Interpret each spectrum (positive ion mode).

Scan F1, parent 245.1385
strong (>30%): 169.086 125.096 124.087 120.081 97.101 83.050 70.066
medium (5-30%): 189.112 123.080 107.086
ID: By mass alone: 124.087 C6H10N3+, 120.081 C8H10N+, 107.086 C8H11+, 97.101 C7H13+, 83.050 C5H7O+, 70.066 C4H8N+. No formula scored well. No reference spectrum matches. Observed at 10.6 min.

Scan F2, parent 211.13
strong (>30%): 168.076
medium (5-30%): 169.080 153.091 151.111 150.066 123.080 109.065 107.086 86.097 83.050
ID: No formula scored well. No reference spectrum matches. Observed at 10.6 min.

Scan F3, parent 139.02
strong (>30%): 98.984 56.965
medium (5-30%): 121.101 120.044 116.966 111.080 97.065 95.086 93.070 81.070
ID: No formula scored well. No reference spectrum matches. Observed at 10.6 min.

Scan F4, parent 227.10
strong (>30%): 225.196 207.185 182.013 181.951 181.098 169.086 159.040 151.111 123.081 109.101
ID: No formula scored well. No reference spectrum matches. Observed at 10.6 min.

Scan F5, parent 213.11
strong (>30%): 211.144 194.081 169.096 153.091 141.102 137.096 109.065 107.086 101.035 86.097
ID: No formula scored well. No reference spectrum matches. Observed at 10.6 min.

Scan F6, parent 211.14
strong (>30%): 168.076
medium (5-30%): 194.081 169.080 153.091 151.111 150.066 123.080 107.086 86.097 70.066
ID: No formula scored well. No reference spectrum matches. Observed at 10.6 min.

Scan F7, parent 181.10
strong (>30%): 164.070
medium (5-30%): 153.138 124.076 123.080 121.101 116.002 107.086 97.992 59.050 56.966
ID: By mass alone: 107.086 C8H11+, 59.050 C3H7O+. No formula scored well. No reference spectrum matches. Observed at 10.7 min.

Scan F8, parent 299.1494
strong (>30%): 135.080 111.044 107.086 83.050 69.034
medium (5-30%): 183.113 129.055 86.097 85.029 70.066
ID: By mass alone: 111.044 C6H7O2+, 107.086 C8H11+, 86.097 C5H12N+, 85.029 C4H5O2+, 83.050 C5H7O+, 70.066 C4H8N+, 69.034 C4H5O+. No formula scored well. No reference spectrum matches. Observed at 10.7 min.

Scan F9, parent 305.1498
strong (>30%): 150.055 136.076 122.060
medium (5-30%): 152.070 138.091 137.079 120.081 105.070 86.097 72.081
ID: By mass alone: 120.081 C8H10N+, 105.070 C8H9+, 86.097 C5H12N+, 72.081 C4H10N+. No formula scored well. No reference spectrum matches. Observed at 10.7 min.

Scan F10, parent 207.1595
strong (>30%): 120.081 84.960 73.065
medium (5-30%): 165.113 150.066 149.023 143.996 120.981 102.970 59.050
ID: By mass alone: 120.081 C8H10N+, 73.065 C4H9O+, 59.050 C3H7O+. No formula scored well. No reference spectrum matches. Observed at 10.7 min.

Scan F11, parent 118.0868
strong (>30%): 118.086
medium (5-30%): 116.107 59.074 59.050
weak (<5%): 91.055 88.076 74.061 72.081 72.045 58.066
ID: By mass alone: 88.076 C4H10NO+, 74.061 C3H8NO+, 72.081 C4H10N+, 72.045 C3H6NO+, 59.050 C3H7O+, 58.066 C3H8N+. No formula scored well. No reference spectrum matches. Observed at 10.7 min.

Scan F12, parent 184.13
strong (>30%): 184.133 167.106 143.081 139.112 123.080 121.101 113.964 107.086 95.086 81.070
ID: No formula scored well. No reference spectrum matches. Observed at 10.7 min.

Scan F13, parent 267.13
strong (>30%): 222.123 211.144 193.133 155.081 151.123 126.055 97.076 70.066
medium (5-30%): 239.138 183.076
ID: By mass alone: 151.123 C9H15N2+, 97.076 C5H9N2+. No formula scored well. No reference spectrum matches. Observed at 10.7 min.

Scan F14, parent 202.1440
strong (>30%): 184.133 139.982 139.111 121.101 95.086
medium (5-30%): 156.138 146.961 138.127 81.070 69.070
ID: By mass alone: 138.127 C9H16N+, 95.086 C7H11+, 81.070 C6H9+, 69.070 C5H9+. No formula scored well. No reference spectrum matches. Observed at 10.7 min.

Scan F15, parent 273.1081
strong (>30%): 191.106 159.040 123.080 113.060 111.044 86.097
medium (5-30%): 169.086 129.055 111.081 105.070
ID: By mass alone: 129.055 C6H9O3+, 113.060 C6H9O2+, 111.081 C7H11O+, 111.044 C6H7O2+, 105.070 C8H9+, 86.097 C5H12N+. No formula scored well. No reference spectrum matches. Observed at 10.7 min.

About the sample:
Species: Nostoc punctiforme
MS platform: Q Exactive
Preparation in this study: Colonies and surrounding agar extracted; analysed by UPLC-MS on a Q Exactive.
Sample metadata: extract: colony and surrounding agar; genotype: wild type; strain: ATCC 29133 (PCC 73102); medium: BG110 agar (no nitrogen)
Dataset: Nostoc punctiforme ATCC 29133
MassIVE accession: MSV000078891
